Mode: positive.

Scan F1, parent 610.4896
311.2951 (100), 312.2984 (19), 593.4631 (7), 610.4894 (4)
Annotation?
The ion is C32H68NO9+. RT 7.6 min.

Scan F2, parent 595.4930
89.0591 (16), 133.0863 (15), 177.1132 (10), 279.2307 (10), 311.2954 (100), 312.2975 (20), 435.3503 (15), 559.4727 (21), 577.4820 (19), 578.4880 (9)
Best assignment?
Tentative composition C36H67O6+. RT 7.7 min.

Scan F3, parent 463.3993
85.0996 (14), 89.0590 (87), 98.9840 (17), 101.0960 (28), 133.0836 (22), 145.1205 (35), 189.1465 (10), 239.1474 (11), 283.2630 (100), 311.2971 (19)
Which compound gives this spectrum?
Likely formula C26H54O6 ([M+H]+, ion C26H55O6+). Much of the strong signal is not assigned to this ion. RT 7.4 min.

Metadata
Organism or sample type: Homo sapiens
MS platform: maXis
Run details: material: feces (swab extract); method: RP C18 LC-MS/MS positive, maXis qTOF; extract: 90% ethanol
Study: AMG 500 antibiotics 09222016
